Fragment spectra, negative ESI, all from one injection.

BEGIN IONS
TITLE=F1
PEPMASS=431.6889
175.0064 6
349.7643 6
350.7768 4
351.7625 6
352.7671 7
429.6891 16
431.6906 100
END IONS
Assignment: Likely inorganic or metal-containing ion. Estimated probability 0.80. RT = 8.5 min

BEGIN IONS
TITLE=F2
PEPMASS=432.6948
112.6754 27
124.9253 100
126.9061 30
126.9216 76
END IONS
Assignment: Likely inorganic or metal-containing ion. This scan alone may not settle the call. Estimated probability 0.78. RT = 6.6 min

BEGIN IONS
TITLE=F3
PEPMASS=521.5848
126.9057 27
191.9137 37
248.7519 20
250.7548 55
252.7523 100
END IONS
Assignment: Likely inorganic or metal-containing ion. This scan alone may not settle the call. Estimated probability 0.78. RT = 8.5 min

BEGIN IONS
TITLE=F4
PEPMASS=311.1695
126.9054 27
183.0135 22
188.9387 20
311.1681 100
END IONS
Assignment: Composition C17H27O3S-; not identified further. This scan alone may not settle the call. RT = 6.9 min

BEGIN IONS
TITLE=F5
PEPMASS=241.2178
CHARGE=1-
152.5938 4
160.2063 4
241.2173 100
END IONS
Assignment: Composition C15H29O2-; not identified further. This scan alone may not settle the call. RT = 8.5 min

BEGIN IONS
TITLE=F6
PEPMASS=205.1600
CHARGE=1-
189.1277 2 C13H17O- (loss of CH4)
190.1290 1
205.1599 100 C14H21O- precursor
END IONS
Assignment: [M-H]- of C14H22O; best candidate, uncertain: 2,4-di-tert-Butylphenol, CC(C)(C)c1ccc(O)c(C(C)(C)C)c1. Likely class: Benzene and substituted derivatives. Estimated probability 0.54. RT = 8.3 min.
Chance of each structure for C14H22O [M-H]-: 2,4-di-tert-Butylphenol, CC(C)(C)c1ccc(O)c(C(C)(C)C)c1 0.54 | 2,6-Di-tert-butylphenol, CC(C)(C)c1cccc(C(C)(C)C)c1O 0.09 | 2,5-Di-tert-butylphenol, CC(C)(C)c1ccc(C(C)(C)C)c(O)c1 0.06 | not listed 0.31

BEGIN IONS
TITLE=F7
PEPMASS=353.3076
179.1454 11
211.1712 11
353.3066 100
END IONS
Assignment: Composition C22H41O3-; not identified further. This scan alone may not settle the call. RT = 8.6 min

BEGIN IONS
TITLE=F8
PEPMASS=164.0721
121.0538 100 C7H7NO-•
149.0489 36 C8H7NO2-•
END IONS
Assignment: C9H10NO2-; most likely C9H11NO2 as [M-H]-. No structure assigned. Estimated probability 0.99. RT = 5.5 min

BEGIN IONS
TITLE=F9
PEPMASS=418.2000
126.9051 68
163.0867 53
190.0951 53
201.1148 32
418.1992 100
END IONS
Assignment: Composition C22H24N7O2-; not identified further. This scan alone may not settle the call. RT = 5.4 min

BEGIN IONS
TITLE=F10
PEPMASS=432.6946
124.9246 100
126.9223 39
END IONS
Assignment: Likely inorganic or metal-containing ion. This scan alone may not settle the call. Estimated probability 0.78. RT = 6.6 min

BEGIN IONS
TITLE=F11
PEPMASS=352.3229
142.1319 21
226.1794 48
250.0890 19
305.1979 25
334.3116 100 C22H40NO- (loss of H2O)
335.3195 41
END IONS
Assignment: C22H42NO2-; most likely C22H43NO2 as [M-H]-. No structure assigned. Estimated probability 0.87. RT = 8.8 min

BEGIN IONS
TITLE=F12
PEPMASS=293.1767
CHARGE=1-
192.1152 10 C12H16O2-•
220.1470 63 C14H20O2-•
221.1547 100 C14H21O2- (loss of C3H4O2)
222.1568 11
236.1055 62 C13H16O4-•
237.1103 8
END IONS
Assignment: [M-H]- of C17H26O4; a weak lead is CC(C)(C)C1=CC(O)(CCC(=O)O)C=C(C(C)(C)C)C1=O or something close to it. Likely class: Prenol lipids. Estimated probability 0.51. RT = 5.5 min.
Chance of each structure for C17H26O4 [M-H]-: CC(C)(C)C1=CC(O)(CCC(=O)O)C=C(C(C)(C)C)C1=O 0.44 | 2-(3,5-ditert-butyl-4-hydroxyphenoxy)propanoic acid, CC(Oc1cc(C(C)(C)C)c(O)c(C(C)(C)C)c1)C(=O)O 0.10 | not listed 0.46

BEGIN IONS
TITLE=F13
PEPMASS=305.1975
145.0691 15
150.0545 16
219.0876 100 C9H15O6- (loss of C6H14)
220.0896 17
289.1667 78 C14H25O6- (loss of CH4)
290.1705 23
305.1963 41 C15H29O6- precursor
END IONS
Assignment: Ion formula probably C15H29O6-. This scan alone may not settle the call. Estimated probability 0.79. RT = 8.5 min

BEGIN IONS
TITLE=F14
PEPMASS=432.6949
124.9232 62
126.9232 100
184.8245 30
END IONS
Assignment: Likely inorganic or metal-containing ion. This scan alone may not settle the call. Estimated probability 0.76. RT = 6.6 min

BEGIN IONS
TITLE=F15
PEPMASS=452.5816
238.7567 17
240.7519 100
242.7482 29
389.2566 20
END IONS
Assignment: Likely inorganic or metal-containing ion. Estimated probability 0.80. RT = 8.2 min

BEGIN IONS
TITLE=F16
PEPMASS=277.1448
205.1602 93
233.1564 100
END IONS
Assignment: Composition C16H21O4-; not identified further. This scan alone may not settle the call. The spectrum may be mixed. RT = 6.1 min

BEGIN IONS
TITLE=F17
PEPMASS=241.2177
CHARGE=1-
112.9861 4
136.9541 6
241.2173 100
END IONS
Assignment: Composition C15H29O2-; not identified further. This scan alone may not settle the call. RT = 8.5 min

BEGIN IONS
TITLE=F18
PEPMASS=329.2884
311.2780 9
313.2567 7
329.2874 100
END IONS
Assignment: Ion formula probably C20H39O3-. What was isolated is the M+2 isotope of that ion. RT = 8.2 min

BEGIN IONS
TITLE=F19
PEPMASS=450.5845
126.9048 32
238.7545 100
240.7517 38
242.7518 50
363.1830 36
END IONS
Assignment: Likely inorganic or metal-containing ion. This scan alone may not settle the call. Estimated probability 0.78. RT = 8.2 min

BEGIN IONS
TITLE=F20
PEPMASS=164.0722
121.0527 100 C7H7NO-•
149.0471 29
164.0725 62 C9H10NO2- precursor
END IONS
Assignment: C9H10NO2-; most likely C9H11NO2 as [M-H]-. No structure assigned. Estimated probability 0.99. RT = 5.5 min

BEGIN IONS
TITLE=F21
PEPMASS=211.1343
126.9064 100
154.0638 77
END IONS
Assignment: Composition C12H19O3-; not identified further. This scan alone may not settle the call. Much of the strong signal is not assigned to this ion. RT = 6.8 min

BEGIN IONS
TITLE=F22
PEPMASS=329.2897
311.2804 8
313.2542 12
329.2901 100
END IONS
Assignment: Ion formula probably C20H41OS-. This scan alone may not settle the call. RT = 8.6 min

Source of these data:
Sample origin: Asparagopsis taxiformis
Mass spectrometer: Bruker timsTOF
Sampling year: 2023
Time: Summer
Material: gametophyte thalli
Run details: site: Bat galim; chromatography: Reversed phase; Phenomenex Kinetex C18 (50 x 2.1mm,1.7um); fractiontype: B'
Dataset: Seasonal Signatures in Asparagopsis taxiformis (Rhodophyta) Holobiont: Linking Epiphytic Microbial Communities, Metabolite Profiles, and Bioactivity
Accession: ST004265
